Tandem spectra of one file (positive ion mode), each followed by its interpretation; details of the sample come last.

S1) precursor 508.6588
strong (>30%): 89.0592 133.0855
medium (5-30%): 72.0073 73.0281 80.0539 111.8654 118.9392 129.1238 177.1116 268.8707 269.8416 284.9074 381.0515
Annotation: No confident match or formula. The spectrum may be mixed. RT = 7.2 min CE 35.

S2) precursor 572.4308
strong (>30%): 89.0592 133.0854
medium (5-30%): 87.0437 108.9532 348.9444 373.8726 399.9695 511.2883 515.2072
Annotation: No annotation. The spectrum may be mixed. RT = 7.4 min CE 35.

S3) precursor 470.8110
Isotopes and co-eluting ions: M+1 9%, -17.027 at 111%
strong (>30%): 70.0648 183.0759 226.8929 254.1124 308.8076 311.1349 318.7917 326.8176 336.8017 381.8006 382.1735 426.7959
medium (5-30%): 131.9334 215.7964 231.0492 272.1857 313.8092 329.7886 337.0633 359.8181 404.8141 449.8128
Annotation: Reads as inorganic or metal-containing ion. RT = 7.2 min CE 35.

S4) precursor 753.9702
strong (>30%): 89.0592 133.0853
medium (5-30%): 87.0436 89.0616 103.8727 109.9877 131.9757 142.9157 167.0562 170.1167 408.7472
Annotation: Unassigned. The spectrum may be mixed. RT = 7.3 min CE 35.

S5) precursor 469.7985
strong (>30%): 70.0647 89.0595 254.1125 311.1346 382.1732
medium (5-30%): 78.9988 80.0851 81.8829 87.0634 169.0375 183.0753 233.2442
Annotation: Reads as inorganic or metal-containing ion. A better scan would help confirm this. The spectrum may be mixed. RT = 7.3 min CE 35.

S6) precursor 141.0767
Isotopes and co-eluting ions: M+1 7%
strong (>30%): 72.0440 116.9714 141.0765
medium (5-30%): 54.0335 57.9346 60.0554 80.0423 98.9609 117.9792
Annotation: Tentative composition C5H9N4O+. RT = 7.3 min CE 35.
Peak assignments: 141.0765 = C5H9N4O+ precursor | 72.0440 = C3H6NO+ (loss of C2H3N3) | 54.0335 = C3H4N+ (loss of C2H5N3O)

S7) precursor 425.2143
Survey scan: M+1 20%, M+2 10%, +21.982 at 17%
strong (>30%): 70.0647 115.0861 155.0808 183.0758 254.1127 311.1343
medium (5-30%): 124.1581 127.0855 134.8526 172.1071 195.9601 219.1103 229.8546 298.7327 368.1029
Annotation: Ion C18H29N6O6+, likely [M+H]+ of C18H28N6O6; structure open. RT = 7.2 min CE 35.
Peak assignments: 311.1343 = C13H19N4O5+ (loss of C5H10N2O) | 254.1127 = C11H16N3O4+ (loss of C7H13N3O2) | 219.1103 = C10H13N5O+• | 183.0758 = C8H11N2O3+ | 172.1071 = C7H14N3O2+ | 155.0808 = C7H11N2O2+ | 127.0855 = C6H11N2O+ | 115.0861 = C5H11N2O+ | 70.0647 = C4H8N+

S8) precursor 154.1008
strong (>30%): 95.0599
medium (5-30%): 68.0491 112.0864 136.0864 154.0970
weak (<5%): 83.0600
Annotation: No confident match or formula. The spectrum may be mixed. RT = 7.4 min CE 35.

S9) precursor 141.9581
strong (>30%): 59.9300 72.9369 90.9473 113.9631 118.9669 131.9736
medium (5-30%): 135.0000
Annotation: Reads as inorganic or metal-containing ion. RT = 7.2 min CE 35.

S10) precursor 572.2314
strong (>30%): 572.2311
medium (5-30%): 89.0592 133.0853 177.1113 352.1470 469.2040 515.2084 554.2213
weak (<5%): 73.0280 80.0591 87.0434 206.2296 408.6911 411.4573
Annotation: Ion C25H35N5NaO9+, likely [M+Na]+ of C25H35N5O9; structure open. The spectrum may be mixed. RT = 7.3 min CE 35.
Peak assignments: 572.2311 = C25H35N5NaO9+ precursor | 554.2213 = C25H33N5NaO8+ (loss of H2O) | 515.2084 = C23H32N4NaO8+ (loss of C2H3NO) | 469.2040 = C22H30N4NaO6+ (loss of C3H5NO3) | 352.1470 = C14H23N3NaO6+ | 177.1113 = C8H17O4+ | 133.0853 = C6H13O3+ | 89.0592 = C4H9O2+ | 87.0434 = C4H7O2+ | 73.0280 = C3H5O2+

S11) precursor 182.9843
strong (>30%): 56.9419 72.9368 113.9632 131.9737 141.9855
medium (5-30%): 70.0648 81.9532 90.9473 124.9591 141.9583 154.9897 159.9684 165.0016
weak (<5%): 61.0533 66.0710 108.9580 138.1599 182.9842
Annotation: Reads as inorganic or metal-containing ion. The spectrum may be mixed. RT = 7.3 min CE 35.

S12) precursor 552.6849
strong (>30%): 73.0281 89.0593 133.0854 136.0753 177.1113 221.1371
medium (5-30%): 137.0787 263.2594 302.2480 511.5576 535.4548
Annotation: No confident match or formula. The spectrum may be mixed. RT = 7.4 min CE 35.

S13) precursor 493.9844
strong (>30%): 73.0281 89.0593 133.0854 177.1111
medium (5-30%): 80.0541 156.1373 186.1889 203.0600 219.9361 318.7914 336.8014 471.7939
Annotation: Unknown. The spectrum may be mixed. RT = 7.2 min CE 35.

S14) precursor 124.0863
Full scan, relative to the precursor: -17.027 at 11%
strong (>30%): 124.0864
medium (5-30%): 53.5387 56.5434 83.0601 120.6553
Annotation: The ion is C6H10N3+. A better scan would help confirm this. RT = 7.3 min CE 35.

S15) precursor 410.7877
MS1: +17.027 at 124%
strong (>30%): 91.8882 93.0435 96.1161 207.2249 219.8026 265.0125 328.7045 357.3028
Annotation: Reads as inorganic or metal-containing ion. A better scan would help confirm this. RT = 7.2 min CE 35.

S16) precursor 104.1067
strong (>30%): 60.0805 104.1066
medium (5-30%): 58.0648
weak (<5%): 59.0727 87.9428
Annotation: [M]+ of C5H14NO; best candidate, uncertain: Choline, C[N+](C)(C)CCO. RT = 7.3 min CE 35.
Candidates for C5H14NO [M]+, with the chance of each: Choline, C[N+](C)(C)CCO (0.58) | other (0.42)
Peak assignments: 104.1066 = C5H14NO+ precursor | 60.0805 = C3H10N+ (loss of C2H4O) | 58.0648 = C3H8N+ (loss of C2H6O)

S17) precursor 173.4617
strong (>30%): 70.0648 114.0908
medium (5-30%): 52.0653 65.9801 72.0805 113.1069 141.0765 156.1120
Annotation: Not annotated. The spectrum may be mixed. RT = 7.3 min CE 35.

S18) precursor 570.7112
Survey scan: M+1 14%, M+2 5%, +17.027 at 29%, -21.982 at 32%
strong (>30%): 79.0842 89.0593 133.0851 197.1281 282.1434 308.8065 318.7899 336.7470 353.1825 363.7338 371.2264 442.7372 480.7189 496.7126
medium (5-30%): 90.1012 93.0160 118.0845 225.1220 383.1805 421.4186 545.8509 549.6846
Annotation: Reads as inorganic or metal-containing ion. A better scan would help confirm this. RT = 7.4 min CE 35.

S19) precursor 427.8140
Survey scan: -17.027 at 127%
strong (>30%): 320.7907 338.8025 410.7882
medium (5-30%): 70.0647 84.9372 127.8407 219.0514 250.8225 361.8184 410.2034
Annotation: Reads as inorganic or metal-containing ion. RT = 7.4 min CE 35.

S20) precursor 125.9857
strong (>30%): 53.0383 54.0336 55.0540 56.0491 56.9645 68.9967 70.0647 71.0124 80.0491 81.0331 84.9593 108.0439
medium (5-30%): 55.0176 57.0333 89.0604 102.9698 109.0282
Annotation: Unassigned. The spectrum may be mixed. RT = 7.3 min CE 35.

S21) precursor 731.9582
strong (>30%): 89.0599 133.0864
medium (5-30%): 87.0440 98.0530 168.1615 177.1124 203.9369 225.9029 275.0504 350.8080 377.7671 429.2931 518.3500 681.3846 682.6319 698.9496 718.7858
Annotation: Not annotated. The spectrum may be mixed. RT = 7.4 min CE 35.

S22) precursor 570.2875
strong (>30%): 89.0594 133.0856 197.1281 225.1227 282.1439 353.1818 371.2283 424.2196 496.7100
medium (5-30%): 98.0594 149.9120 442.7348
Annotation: No confident match or formula. The spectrum may be mixed. RT = 7.4 min CE 35.

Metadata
Sample origin: Homo sapiens
Instrument: Obitrap ID-X Tribrid
Study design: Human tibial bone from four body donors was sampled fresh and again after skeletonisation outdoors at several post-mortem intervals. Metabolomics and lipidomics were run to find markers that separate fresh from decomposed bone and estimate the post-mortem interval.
Material: tibial bone
Decomposition stage: Fresh
Method: HILIC, positive ESI, metabolomics
Clinical group: deceased body donor
Time: 2-10 days (fresh, pre-placement)
Project: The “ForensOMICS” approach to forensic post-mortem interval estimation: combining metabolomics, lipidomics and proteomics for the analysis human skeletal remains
